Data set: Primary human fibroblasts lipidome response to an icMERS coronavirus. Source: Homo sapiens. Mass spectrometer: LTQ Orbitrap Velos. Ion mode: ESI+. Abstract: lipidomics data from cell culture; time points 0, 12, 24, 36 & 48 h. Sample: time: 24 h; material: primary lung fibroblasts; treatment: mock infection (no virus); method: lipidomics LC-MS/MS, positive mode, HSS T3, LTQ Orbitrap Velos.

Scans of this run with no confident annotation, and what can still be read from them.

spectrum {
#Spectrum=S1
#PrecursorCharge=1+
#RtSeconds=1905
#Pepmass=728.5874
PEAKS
97.1013	0.076 <C7H13+>
111.1167	0.072 <C8H15+>
115.1489	0.045 <C8H19+>
117.0907	0.130 <C6H13O2+>
133.0858	1.000
146.9818	0.090
157.8151	0.040
177.1122	0.273
184.0734	0.265 <C9H12O4+•>
545.4657	0.068
}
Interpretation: Tentatively CCCCCCCCCCCCCCCCCCOCCOCCOCCOCCOCCOCCOCCOCCOCCOCCO or a related isomer (C38H78O11, [M+NH4]+). Estimated probability 0.66.
Chance of each structure for C38H78O11 [M+NH4]+: CCCCCCCCCCCCCCCCCCOCCOCCOCCOCCOCCOCCOCCOCCOCCOCCO (66%); other (34%)

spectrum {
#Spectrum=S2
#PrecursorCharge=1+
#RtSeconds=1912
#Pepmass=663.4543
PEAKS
383.1400	0.282 <C22H24O4P+>
439.2025	1.000 <C26H32O4P+>
495.2648	0.700 <C30H40O4P+ (loss of C12H24)>
551.3272	0.142 <C34H48O4P+ (loss of C8H16)>
}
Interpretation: Likely Tris(2,4-di-tert-butylphenyl)phosphate, CC(C)(C)c1ccc(OP(=O)(Oc2ccc(C(C)(C)C)cc2C(C)(C)C)Oc2ccc(C(C)(C)C)cc2C(C)(C)C)c(C(C)(C)C)c1 or a close isomer (C42H63O4P, [M+H]+). Class: Organic phosphoric acids and derivatives. Estimated probability 0.83.
Chance of each structure for C42H63O4P [M+H]+: Tris(2,4-di-tert-butylphenyl)phosphate, CC(C)(C)c1ccc(OP(=O)(Oc2ccc(C(C)(C)C)cc2C(C)(C)C)Oc2ccc(C(C)(C)C)cc2C(C)(C)C)c(C(C)(C)C)c1 (43%); tris(3,5-ditert-butylphenyl) phosphate, CC(C)(C)c1cc(OP(=O)(Oc2cc(C(C)(C)C)cc(C(C)(C)C)c2)Oc2cc(C(C)(C)C)cc(C(C)(C)C)c2)cc(C(C)(C)C)c1 (3%); other (54%)

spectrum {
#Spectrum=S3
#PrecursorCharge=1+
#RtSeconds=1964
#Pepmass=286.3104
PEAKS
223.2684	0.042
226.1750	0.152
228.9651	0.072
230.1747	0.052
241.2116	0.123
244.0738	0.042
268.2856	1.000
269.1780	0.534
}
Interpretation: Tentative composition C18H40NO+. Some main peaks are unassigned, so the spectrum may be mixed.
